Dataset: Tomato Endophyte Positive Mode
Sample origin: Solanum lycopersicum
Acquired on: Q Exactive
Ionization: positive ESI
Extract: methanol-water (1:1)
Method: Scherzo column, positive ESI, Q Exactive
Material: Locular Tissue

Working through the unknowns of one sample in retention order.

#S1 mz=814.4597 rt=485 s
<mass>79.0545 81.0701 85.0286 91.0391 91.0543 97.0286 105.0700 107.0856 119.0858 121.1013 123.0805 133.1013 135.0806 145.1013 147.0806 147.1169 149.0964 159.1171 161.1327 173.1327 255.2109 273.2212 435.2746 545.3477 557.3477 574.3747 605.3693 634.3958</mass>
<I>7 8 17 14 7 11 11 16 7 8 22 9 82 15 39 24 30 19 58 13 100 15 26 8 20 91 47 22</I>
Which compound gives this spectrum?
Mass differences fit C6H12O6 to 634.3958. Best ion formula, uncertain: C41H68NO15+. This scan alone may not settle the call.

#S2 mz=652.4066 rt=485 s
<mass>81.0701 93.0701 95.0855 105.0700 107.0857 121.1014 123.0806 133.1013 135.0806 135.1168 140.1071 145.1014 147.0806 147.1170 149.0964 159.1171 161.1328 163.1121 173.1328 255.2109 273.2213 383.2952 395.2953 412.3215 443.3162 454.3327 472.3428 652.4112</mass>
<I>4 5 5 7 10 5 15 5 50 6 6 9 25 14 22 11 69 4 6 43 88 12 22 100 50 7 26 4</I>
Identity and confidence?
Mass differences fit C6H12O6 to 472.3428. Best ion formula, uncertain: C35H58NO10+. This scan alone may not settle the call.

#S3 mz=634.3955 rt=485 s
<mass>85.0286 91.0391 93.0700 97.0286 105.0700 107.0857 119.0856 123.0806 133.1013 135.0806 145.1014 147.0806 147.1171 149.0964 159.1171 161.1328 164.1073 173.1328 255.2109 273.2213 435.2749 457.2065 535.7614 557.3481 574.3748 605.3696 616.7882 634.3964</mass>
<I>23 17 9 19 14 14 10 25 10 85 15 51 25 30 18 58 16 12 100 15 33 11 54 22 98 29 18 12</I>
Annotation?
Mass differences fit C2H4O2 to 574.3748. Assigned ions: 574.3748 C33H52NO7+, 255.2109 C19H27+, 161.1328 C12H17+, 135.0806 C9H11O+. Best ion formula, uncertain: C35H56NO9+.

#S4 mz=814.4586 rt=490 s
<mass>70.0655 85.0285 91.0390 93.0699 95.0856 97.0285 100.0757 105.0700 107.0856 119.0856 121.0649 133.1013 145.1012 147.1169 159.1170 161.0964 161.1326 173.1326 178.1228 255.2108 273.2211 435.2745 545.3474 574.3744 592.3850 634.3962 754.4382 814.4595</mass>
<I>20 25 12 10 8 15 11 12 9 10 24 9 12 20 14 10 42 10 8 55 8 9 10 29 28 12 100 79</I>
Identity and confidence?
Mass differences fit C2H4O2 to 754.4382, C6H12O6 to 634.3962. Main product ions: 754.4382 C39H64NO13+, 574.3744 C33H52NO7+, 255.2108 C19H27+, 161.1326 C12H17+. Ion C41H68NO15+, likely [M+H]+ of C41H67NO15; structure open. Likely class: Steroids and steroid derivatives.

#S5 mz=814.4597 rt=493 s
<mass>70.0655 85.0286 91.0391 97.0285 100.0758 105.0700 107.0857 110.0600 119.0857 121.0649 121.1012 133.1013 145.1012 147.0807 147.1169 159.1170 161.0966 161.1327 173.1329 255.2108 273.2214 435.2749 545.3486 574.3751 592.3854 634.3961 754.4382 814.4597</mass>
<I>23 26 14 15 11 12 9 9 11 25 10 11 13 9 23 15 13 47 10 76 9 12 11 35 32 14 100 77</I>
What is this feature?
Mass differences fit C2H4O2 to 754.4382, C6H12O6 to 634.3961. Ion C41H68NO15+, likely [M+H]+ of C41H67NO15; structure open. Likely class: Steroids and steroid derivatives.

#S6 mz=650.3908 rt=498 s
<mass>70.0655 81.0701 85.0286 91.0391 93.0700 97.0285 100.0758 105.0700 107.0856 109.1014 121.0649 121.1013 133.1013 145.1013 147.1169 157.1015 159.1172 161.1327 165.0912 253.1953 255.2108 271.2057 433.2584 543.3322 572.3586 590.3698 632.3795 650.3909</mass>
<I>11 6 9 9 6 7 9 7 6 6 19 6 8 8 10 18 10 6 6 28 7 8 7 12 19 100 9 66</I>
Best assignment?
Mass differences fit C2H4O2 to 590.3698. Ion C35H56NO10+, likely [M+H]+ of C35H55NO10; structure open.

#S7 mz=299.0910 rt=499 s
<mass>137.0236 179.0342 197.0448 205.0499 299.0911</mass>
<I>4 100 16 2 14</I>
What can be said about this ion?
Main product ions: 197.0448 C9H9O5+, 179.0342 C9H7O4+. Best ion formula, uncertain: C17H15O5+.

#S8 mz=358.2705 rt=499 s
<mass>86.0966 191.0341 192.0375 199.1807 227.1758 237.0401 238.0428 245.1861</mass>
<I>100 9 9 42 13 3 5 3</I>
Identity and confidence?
Peaks explained: 227.1758 C12H23N2O2+, 199.1807 C11H23N2O+, 86.0966 C5H12N+. Ion C18H36N3O4+, likely [M+H]+ of C18H35N3O4; structure open.
Structure candidates for C18H35N3O4 [M+H]+, most likely first: Leu-leu-leu, CC(C)CC(N)C(=O)NC(CC(C)C)C(=O)NC(CC(C)C)C(=O)O, p=0.15; Ile-Ile-Ile, CCC(C)C(N)C(=O)NC(C(=O)NC(C(=O)O)C(C)CC)C(C)CC, p=0.04; none of these, p=0.81

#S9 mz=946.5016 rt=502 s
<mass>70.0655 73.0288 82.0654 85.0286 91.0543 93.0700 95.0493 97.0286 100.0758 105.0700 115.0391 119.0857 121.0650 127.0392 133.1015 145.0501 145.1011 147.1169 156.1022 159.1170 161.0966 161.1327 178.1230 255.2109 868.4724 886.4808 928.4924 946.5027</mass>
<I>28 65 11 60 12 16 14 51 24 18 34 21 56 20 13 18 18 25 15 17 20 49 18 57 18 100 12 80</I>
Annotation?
Mass differences fit H2O to 928.4924, C2H4O2 to 886.4808. Ion C46H76NO19+, likely [M+H]+ of C46H75NO19; structure open. Likely class: Steroids and steroid derivatives.

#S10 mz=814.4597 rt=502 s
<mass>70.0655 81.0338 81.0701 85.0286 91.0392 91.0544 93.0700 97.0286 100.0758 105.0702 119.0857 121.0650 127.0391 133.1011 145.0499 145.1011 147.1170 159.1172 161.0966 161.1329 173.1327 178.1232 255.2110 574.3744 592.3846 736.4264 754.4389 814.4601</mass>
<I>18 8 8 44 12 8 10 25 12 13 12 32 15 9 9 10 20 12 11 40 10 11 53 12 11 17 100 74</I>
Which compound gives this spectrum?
Mass differences fit C2H4O2 to 754.4389. Assigned ions: 754.4389 C39H64NO13+, 255.2110 C19H27+, 161.1329 C12H17+, 121.0650 C8H9O+, 97.0286 C5H5O2+, 85.0286 C4H5O2+. Ion C41H68NO15+, likely [M+H]+ of C41H67NO15; structure open.

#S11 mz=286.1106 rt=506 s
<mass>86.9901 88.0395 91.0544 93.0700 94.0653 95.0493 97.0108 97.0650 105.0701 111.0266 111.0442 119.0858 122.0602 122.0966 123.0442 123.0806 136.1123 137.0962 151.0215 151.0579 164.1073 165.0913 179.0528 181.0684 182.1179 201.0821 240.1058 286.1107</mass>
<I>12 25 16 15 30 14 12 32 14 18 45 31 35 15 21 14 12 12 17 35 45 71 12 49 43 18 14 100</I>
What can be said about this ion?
Mass differences fit CH2O2 to 240.1058. Ion formula C13H20NO4S+; adduct and structure open. This scan alone may not settle the call.

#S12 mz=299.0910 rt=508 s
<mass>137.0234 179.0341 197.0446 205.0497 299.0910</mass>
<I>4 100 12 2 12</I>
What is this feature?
Best ion formula, uncertain: C17H15O5+.

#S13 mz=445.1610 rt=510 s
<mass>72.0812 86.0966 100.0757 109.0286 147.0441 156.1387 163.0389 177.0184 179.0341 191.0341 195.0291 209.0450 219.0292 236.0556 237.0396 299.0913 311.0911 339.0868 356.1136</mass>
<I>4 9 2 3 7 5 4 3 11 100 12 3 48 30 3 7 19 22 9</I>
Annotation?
Assigned ions: 339.0868 C19H15O6+, 311.0911 C18H15O5+, 236.0556 C11H10NO5+, 219.0292 C11H7O5+, 195.0291 C9H7O5+, 191.0341 C10H7O4+. Best ion formula, uncertain: C22H25N2O8+.

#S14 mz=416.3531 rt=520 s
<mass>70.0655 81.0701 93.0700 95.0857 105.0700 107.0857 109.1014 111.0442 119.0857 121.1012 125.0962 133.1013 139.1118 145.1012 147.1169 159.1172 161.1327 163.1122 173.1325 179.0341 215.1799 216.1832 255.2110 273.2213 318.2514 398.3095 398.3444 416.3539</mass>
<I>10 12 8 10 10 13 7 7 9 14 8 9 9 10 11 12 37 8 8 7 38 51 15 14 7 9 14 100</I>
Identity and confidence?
Ion formula C27H46NO2+; adduct and structure open.

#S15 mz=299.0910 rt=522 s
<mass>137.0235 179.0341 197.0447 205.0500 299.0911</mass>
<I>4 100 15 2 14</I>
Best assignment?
Best ion formula, uncertain: C17H15O5+.

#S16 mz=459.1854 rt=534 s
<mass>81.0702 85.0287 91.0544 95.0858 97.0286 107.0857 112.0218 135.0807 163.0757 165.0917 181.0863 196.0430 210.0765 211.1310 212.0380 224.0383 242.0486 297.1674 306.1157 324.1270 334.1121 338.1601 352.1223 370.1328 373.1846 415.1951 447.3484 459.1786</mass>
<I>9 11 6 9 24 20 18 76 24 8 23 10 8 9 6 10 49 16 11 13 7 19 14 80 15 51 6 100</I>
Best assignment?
Mass differences fit CO2 to 415.1951, C3H2O3 to 373.1846, C12H20O10 to 135.0807. Low-mass fragments fit 165.0917 C10H13O2+, 135.0807 C9H11O+, 107.0857 C8H11+, 97.0286 C5H5O2+, 95.0858 C7H11+, 91.0544 C7H7+, 85.0287 C4H5O2+, 81.0702 C6H9+.

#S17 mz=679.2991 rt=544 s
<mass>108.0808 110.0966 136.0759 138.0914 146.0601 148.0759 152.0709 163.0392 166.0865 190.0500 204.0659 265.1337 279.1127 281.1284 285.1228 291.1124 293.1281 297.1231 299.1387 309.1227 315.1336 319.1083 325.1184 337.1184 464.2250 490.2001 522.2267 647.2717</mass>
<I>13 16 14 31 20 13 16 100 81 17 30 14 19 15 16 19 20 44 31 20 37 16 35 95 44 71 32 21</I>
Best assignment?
Mass differences fit CH4O to 647.2717. Main product ions: 337.1184 C19H17N2O4+, 163.0392 C9H7O3+. [M+H]+ of C35H42N4O10; best candidate, uncertain: Hv-NCC-1, COC(=O)C1C(=O)c2c([nH]c(Cc3[nH]c(C=O)c(C)c3CCO)c2C)C1c1[nH]c(CC2NC(=O)C(C(O)CO)=C2C)c(C)c1CCC(=O)O. Likely class: Tetrapyrroles and derivatives.
Structure candidates for C35H42N4O10 [M+H]+, most likely first: Hv-NCC-1, COC(=O)C1C(=O)c2c([nH]c(Cc3[nH]c(C=O)c(C)c3CCO)c2C)C1c1[nH]c(CC2NC(=O)C(C(O)CO)=C2C)c(C)c1CCC(=O)O, p=0.58; none of these, p=0.42

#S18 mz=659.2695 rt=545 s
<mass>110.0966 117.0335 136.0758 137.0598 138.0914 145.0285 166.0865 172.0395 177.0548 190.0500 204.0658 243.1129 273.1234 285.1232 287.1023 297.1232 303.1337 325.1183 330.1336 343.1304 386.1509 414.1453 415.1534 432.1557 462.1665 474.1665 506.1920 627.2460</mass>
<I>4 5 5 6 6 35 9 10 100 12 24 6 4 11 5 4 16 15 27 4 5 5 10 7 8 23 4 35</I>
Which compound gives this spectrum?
Best ion formula, uncertain: C35H39N4O9+. This scan alone may not settle the call.

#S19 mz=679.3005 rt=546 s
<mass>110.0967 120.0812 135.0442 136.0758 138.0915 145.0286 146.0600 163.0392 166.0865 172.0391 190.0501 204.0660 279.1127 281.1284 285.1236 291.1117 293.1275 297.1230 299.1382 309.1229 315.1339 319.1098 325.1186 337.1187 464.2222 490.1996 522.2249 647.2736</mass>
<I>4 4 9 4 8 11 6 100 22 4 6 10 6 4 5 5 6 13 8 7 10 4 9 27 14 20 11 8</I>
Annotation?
Fragment formulas: 337.1187 C19H17N2O4+, 166.0865 C9H12NO2+, 163.0392 C9H7O3+. [M+H]+ of C35H42N4O10; best candidate, uncertain: Hv-NCC-1, COC(=O)C1C(=O)c2c([nH]c(Cc3[nH]c(C=O)c(C)c3CCO)c2C)C1c1[nH]c(CC2NC(=O)C(C(O)CO)=C2C)c(C)c1CCC(=O)O. Likely class: Tetrapyrroles and derivatives.
Structure candidates for C35H42N4O10 [M+H]+, most likely first: Hv-NCC-1, COC(=O)C1C(=O)c2c([nH]c(Cc3[nH]c(C=O)c(C)c3CCO)c2C)C1c1[nH]c(CC2NC(=O)C(C(O)CO)=C2C)c(C)c1CCC(=O)O, p=0.57; none of these, p=0.43
